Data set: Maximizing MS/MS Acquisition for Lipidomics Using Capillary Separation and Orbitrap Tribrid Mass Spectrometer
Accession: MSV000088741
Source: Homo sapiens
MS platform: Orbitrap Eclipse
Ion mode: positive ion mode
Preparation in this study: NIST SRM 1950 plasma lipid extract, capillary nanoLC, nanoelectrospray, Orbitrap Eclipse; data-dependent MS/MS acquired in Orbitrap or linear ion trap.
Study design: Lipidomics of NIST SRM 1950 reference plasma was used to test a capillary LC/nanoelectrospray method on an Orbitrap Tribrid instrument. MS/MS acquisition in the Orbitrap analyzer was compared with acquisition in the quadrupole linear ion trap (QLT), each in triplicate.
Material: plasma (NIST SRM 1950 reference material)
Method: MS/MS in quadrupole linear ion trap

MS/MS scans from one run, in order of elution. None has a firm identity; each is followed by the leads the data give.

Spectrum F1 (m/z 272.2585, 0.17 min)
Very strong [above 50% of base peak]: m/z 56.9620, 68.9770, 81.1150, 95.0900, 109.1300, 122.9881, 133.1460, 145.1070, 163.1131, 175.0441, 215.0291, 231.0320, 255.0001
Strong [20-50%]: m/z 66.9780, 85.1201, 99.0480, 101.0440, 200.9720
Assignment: Ion formula probably C16H34NO2+. Some main peaks are unassigned, so the spectrum may be mixed.

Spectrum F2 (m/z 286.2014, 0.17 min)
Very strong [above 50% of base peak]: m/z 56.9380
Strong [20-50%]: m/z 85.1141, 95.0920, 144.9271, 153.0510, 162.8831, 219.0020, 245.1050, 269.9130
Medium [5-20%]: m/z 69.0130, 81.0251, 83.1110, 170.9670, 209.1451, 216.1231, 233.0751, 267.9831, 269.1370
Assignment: Ion formula probably C15H28NO4+. Some main peaks are unassigned, so the spectrum may be mixed.

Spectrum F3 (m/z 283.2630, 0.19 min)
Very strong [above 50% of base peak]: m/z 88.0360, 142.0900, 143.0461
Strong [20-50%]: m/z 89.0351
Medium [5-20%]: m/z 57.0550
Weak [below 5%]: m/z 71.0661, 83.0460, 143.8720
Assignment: Ion formula probably C18H35O2+. Some main peaks are unassigned, so the spectrum may be mixed.

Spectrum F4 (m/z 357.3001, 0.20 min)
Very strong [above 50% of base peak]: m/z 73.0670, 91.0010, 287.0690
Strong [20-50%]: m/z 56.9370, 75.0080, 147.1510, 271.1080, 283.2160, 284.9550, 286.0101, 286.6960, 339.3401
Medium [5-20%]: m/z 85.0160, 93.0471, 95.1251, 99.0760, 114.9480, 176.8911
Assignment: Ion formula probably C21H41O4+. This ion alone may not settle the call. Some main peaks are unassigned, so the spectrum may be mixed.

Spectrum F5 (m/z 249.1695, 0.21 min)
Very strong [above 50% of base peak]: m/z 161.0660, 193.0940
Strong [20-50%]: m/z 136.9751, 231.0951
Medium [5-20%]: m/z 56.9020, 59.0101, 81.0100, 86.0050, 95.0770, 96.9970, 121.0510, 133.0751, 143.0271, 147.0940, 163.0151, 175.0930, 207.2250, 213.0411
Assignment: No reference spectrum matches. No confident formula.

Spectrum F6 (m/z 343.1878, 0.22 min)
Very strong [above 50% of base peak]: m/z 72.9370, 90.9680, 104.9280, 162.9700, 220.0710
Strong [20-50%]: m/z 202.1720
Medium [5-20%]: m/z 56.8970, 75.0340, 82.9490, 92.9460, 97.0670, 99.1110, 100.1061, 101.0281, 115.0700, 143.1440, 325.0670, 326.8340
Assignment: Ion formula probably C19H28NaO4+. This ion alone may not settle the call. Some main peaks are unassigned, so the spectrum may be mixed.

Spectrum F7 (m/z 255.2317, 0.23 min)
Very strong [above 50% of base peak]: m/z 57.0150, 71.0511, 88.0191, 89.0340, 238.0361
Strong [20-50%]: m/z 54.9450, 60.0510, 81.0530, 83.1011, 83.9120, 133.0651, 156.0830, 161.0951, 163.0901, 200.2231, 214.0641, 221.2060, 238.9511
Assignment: Ion formula probably C16H31O2+. This ion alone may not settle the call. Some main peaks are unassigned, so the spectrum may be mixed.

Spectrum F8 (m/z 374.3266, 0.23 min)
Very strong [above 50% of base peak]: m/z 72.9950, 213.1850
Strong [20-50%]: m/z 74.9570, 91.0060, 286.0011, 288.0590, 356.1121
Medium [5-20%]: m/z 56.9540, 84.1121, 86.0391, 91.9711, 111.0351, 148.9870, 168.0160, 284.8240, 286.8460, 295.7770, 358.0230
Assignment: The ion is C21H44NO4+. Some main peaks are unassigned, so the spectrum may be mixed.

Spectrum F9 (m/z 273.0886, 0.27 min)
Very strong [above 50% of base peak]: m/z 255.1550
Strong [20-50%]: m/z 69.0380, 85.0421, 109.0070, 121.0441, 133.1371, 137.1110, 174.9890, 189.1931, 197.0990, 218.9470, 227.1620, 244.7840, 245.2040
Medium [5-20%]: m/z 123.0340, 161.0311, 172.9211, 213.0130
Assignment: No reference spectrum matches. No confident formula.

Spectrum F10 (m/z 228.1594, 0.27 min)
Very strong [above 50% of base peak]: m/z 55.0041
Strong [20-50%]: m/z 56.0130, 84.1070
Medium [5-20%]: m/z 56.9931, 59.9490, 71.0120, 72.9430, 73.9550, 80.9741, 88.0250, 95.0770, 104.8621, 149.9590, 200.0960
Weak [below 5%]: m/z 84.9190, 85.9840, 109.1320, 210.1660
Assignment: Ion formula probably C12H22NO3+.

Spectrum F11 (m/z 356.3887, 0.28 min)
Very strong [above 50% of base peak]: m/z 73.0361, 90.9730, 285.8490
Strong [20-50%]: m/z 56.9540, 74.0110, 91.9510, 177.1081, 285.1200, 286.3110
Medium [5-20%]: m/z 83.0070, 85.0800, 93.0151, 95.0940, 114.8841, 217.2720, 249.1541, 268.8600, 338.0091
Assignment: Ion formula probably C23H50NO+. Some main peaks are unassigned, so the spectrum may be mixed.

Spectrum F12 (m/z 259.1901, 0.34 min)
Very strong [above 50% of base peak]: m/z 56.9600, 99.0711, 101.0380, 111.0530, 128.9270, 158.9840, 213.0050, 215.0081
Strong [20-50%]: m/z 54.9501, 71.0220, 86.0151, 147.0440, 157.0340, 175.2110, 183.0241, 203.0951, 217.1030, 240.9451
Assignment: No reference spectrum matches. No confident formula.

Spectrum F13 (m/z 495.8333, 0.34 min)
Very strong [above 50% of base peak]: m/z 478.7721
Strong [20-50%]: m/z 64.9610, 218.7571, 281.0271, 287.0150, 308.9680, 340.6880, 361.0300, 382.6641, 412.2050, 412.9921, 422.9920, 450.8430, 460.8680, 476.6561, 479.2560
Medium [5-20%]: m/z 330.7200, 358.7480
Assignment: Reads as inorganic or metal-containing ion.

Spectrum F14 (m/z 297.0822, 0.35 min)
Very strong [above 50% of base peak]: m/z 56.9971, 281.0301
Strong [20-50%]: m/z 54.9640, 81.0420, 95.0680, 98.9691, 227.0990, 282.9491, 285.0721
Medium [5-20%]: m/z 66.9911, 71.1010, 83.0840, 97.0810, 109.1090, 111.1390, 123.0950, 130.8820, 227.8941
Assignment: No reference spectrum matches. No confident formula.

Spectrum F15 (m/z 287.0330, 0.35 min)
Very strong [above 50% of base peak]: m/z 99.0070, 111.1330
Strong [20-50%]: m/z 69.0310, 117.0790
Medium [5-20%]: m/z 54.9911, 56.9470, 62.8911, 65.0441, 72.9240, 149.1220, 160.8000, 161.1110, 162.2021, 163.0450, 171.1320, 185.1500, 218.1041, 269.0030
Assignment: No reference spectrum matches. No confident formula.

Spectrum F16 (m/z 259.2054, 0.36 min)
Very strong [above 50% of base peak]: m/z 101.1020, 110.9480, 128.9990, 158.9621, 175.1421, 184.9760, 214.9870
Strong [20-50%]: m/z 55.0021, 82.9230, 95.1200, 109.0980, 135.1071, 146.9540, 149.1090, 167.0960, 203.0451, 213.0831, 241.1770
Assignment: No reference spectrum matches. No confident formula.

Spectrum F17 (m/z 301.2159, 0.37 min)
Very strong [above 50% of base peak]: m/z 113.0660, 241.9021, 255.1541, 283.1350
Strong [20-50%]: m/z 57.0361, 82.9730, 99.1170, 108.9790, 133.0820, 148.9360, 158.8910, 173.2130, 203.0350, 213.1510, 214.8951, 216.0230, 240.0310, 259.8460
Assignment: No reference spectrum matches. No confident formula.

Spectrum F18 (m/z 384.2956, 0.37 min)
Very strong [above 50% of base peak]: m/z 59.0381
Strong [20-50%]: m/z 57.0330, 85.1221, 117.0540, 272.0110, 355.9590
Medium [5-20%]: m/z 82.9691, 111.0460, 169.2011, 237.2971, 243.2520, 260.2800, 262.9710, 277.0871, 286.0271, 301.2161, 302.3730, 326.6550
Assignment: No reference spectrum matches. No confident formula.

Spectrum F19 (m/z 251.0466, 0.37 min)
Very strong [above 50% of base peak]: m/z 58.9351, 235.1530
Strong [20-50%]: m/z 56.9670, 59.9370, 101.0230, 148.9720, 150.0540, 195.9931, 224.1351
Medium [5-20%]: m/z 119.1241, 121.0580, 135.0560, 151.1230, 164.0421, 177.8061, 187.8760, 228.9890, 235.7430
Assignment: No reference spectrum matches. No confident formula.

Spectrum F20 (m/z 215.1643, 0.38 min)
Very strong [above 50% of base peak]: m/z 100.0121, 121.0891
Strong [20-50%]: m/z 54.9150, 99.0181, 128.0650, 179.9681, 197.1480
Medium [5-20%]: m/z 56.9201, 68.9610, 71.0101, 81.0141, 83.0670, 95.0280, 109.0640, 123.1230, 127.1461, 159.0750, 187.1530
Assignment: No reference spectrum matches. No confident formula.

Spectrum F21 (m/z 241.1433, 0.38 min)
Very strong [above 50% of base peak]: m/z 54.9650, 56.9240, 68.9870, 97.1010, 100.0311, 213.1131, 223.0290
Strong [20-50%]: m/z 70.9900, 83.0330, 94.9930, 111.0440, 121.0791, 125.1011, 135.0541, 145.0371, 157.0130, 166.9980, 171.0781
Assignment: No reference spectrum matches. No confident formula.

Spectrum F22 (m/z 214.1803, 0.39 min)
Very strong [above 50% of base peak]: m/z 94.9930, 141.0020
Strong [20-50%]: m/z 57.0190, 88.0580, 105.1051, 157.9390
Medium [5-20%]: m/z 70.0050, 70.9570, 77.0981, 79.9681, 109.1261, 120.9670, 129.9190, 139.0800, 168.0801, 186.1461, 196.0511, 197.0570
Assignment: Ion formula probably C12H24NO2+. Some main peaks are unassigned, so the spectrum may be mixed.

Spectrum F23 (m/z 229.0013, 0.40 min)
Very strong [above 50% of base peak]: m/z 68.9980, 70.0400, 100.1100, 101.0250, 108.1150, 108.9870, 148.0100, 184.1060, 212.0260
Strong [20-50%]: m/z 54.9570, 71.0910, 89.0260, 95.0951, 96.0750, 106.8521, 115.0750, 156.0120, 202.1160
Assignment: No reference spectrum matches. No confident formula.

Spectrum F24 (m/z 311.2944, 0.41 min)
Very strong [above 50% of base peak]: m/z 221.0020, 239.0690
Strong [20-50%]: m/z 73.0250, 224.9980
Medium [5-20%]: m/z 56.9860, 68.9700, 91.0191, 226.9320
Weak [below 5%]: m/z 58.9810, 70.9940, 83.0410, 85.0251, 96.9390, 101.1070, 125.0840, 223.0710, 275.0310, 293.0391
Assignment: Ion formula probably C20H39O2+. Some main peaks are unassigned, so the spectrum may be mixed.

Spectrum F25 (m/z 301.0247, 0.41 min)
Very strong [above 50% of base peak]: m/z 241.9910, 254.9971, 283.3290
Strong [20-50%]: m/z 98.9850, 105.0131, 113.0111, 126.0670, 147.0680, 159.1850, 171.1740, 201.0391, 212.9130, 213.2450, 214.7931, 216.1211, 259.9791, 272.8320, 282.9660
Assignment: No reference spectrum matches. No confident formula.
